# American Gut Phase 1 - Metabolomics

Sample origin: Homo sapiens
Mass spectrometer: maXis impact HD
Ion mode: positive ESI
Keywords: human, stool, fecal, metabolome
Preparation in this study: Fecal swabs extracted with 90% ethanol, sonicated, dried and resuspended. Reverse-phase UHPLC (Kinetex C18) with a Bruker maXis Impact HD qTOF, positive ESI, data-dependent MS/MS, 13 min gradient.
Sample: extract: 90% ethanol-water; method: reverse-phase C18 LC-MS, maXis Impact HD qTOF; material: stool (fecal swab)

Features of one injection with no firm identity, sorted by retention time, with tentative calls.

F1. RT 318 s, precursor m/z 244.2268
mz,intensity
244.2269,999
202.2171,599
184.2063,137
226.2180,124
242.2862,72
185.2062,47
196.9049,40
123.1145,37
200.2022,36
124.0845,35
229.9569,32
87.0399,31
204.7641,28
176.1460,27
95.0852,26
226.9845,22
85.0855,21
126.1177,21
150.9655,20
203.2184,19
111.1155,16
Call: Ion C14H30NO2+, likely [M+H]+ of C14H29NO2; structure open. A better scan would help confirm this. Confidence 0.85.
Possible structures for C14H29NO2 [M+H]+ (probability): N-lauroylethanolamine, CCCCCCCCCCCC(=O)NCCO: 23%; none of these: 77%
Fragment ions: 244.2269: C14H30NO2+ (precursor); 202.2171: C12H28NO+ loss of C2H2O; 184.2063: C12H26N+ loss of C2H4O2; 95.0852: C7H11+

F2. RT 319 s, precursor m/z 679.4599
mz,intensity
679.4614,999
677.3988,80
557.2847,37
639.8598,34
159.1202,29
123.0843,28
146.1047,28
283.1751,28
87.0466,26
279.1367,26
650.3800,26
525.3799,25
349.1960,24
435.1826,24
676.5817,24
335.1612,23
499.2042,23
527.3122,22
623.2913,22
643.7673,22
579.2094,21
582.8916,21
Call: Tentative composition C33H68NaO12+. Another ion of the same compound would help confirm this.

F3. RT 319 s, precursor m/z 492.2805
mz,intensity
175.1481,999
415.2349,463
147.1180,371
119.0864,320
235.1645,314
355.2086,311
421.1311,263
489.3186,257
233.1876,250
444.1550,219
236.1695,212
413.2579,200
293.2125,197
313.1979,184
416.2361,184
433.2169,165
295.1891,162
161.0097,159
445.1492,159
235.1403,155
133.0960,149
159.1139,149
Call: Composition C23H42NO10+; not identified further. A better scan would help confirm this.

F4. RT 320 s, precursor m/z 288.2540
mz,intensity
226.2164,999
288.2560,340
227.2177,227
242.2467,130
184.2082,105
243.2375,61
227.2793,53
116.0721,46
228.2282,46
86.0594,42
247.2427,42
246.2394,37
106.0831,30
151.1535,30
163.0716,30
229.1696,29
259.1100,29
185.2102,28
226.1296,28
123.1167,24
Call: Ion C16H34NO3+, likely [M+H]+ of C16H33NO3; structure open. A better scan would help confirm this. Confidence 0.86.
Possible structures for C16H33NO3 [M+H]+ (probability): Lauryl diethanolamide, CCCCCCCCCCCC(=O)N(CCO)CCO: 30%; N-[2-(2-hydroxyethoxy)ethyl]dodecanamide, CCCCCCCCCCCC(=O)NCCOCCO: 11%; N-decyl-4-(2-hydroxyethoxy)butanamide, CCCCCCCCCCNC(=O)CCCOCCO: 3%; 11-(2-hydroxyethoxy)-N-propylundecanamide, CCCNC(=O)CCCCCCCCCCOCCO: 3%; none of these: 53%
Fragment ions: 288.2560: C16H34NO3+ (precursor); 242.2467: C15H32NO+ loss of CH2O2; 226.2164: C14H28NO+ loss of C2H6O2; 86.0594: C4H8NO+

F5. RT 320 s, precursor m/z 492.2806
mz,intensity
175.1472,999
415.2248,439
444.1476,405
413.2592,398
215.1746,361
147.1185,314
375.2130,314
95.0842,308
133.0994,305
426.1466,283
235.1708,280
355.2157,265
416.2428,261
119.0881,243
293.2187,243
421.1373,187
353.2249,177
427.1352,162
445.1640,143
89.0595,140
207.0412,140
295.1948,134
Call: Tentative composition C30H36F2N3O+. A better scan would help confirm this.

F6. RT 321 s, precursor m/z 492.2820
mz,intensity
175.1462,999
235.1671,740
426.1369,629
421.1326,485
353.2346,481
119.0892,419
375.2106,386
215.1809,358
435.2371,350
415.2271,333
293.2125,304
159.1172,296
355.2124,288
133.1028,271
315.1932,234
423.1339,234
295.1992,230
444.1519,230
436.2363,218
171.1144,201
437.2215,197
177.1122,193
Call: Tentative composition C30H36F2N3O+. A better scan would help confirm this. Some main peaks are unassigned, so the spectrum may be mixed.

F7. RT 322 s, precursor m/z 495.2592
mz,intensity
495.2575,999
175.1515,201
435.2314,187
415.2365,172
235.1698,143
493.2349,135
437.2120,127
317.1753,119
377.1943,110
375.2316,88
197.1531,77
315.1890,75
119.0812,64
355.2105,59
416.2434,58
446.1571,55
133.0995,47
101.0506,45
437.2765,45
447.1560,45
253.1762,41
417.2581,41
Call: Tentative composition C26H39O9+. A better scan would help confirm this.

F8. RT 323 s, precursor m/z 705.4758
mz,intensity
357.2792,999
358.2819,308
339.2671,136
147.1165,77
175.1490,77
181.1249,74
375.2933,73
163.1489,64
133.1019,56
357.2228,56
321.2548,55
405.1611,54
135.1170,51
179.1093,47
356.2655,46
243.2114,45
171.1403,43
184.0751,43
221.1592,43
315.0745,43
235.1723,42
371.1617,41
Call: Small ions: 147.1165 C11H15+, 135.1170 C10H15+.

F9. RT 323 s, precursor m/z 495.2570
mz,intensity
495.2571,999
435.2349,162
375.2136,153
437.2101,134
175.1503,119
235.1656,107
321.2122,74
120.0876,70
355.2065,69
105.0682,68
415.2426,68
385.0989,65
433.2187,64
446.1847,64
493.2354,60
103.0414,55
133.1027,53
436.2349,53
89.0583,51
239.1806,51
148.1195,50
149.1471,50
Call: Tentative composition C24H40NaO9+.

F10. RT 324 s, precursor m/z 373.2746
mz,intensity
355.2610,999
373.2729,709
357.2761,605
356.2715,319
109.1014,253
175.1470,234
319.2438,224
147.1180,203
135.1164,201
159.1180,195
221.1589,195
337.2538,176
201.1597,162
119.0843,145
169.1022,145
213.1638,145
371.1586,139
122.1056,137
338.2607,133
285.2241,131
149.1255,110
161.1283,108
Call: Composition C24H37O3+; not identified further.

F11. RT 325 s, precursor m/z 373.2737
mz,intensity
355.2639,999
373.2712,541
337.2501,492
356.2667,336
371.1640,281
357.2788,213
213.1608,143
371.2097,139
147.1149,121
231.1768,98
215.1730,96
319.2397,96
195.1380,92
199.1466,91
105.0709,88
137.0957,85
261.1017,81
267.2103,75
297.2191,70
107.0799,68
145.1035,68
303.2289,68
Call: Composition C24H37O3+; not identified further.

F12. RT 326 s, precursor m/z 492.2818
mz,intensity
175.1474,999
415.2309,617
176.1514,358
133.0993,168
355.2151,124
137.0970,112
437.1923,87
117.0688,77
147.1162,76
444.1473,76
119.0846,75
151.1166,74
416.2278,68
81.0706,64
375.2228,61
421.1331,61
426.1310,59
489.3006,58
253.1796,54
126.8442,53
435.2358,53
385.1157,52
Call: Ion C23H42NO10+, likely [M+NH4]+ of C23H38O10; structure open. A better scan would help confirm this. Confidence 0.83.
Fragment ions: 416.2278: C20H34NO8+ loss of C3H8O2; 415.2309: C21H35O8+ loss of C2H7NO2; 253.1796: C15H25O3+; 175.1474: C13H19+; 147.1162: C11H15+; 119.0846: C9H11+; 117.0688: C9H9+; 81.0706: C6H9+

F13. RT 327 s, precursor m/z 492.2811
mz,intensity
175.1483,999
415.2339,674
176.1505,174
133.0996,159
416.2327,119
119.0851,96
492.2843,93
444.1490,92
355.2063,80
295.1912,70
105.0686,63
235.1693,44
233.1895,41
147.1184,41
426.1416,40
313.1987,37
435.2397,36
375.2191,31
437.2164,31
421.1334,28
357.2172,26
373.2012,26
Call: Composition C23H42NO10+; not identified further. A better scan would help confirm this.

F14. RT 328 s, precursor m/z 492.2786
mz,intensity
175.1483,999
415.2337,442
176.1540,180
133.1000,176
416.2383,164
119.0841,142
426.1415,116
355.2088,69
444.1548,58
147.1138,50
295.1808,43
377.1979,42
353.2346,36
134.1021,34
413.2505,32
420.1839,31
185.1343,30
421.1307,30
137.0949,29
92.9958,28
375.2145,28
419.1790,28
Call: Ion C23H42NO10+, likely [M+NH4]+ of C23H38O10; structure open. A better scan would help confirm this. Confidence 0.86.
Fragment ions: 175.1483: C13H19+

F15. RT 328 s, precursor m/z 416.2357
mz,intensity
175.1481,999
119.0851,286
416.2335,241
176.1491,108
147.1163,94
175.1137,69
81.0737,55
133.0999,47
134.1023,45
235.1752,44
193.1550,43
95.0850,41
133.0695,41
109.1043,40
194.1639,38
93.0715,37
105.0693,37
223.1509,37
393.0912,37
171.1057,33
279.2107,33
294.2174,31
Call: Tentatively Cc1cc(C(C)(C)C)cc(C)c1CN1CCN(c2ccc(S(N)(=O)=O)cc2)CC1 (C23H33N3O2S, [M+H]+). Confidence 0.50.
Possible structures for C23H33N3O2S [M+H]+ (probability): Cc1cc(C(C)(C)C)cc(C)c1CN1CCN(c2ccc(S(N)(=O)=O)cc2)CC1: 50%; none of these: 50%
Fragment ions: 416.2335: C23H34N3O2S+ (precursor); 175.1481: C13H19+; 147.1163: C11H15+; 119.0851: C9H11+; 95.0850: C7H11+

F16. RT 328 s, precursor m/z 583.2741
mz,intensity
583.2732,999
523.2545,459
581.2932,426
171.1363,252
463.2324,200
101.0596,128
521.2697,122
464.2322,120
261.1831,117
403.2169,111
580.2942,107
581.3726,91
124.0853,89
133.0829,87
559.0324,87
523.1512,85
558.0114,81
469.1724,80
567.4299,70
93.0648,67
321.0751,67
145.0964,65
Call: Tentative composition C27H44NaO12+. A better scan would help confirm this.

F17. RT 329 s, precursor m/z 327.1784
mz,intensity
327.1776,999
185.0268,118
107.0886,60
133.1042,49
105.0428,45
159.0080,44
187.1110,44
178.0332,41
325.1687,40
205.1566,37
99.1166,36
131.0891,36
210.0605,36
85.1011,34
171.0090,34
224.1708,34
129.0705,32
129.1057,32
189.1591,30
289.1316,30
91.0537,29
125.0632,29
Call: Tentative composition C20H24NO3+. What was isolated is the M+1 isotope of that ion.

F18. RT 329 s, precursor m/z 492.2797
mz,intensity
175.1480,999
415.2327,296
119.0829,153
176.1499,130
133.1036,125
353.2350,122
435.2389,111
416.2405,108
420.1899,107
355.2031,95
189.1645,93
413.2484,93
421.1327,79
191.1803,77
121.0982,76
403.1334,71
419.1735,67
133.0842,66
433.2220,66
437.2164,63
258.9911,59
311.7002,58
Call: Ion C23H42NO10+, likely [M+NH4]+ of C23H38O10; structure open. A better scan would help confirm this. Confidence 0.87.
Fragment ions: 416.2405: C21H36O8+•; 415.2327: C21H35O8+ loss of C2H7NO2; 175.1480: C13H19+

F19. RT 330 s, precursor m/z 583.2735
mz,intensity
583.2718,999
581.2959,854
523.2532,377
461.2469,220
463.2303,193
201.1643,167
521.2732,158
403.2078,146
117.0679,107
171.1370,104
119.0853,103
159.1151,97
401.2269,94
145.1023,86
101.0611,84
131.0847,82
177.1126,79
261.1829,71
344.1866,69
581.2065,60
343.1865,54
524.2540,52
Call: Tentative composition C27H44NaO12+. A better scan would help confirm this.

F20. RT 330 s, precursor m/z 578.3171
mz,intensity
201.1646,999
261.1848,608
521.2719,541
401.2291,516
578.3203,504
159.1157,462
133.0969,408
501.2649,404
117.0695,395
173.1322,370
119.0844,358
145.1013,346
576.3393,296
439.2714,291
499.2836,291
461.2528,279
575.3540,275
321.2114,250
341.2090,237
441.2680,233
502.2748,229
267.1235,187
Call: Small ions: 173.1322 C13H17+, 145.1013 C11H13+, 117.0695 C9H9+.

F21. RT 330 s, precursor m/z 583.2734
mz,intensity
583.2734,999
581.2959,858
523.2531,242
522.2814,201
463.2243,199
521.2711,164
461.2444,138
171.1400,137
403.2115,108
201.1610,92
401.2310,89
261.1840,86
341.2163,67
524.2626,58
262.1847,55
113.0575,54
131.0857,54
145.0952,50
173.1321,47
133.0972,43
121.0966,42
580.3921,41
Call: Tentative composition C27H44NaO12+. A better scan would help confirm this.

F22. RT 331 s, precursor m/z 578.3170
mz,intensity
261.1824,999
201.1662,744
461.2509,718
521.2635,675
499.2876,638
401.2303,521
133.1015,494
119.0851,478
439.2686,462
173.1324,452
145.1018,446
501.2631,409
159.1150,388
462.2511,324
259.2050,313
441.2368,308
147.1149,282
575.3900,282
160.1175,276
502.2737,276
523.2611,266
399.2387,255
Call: Tentative composition C27H48NO12+.
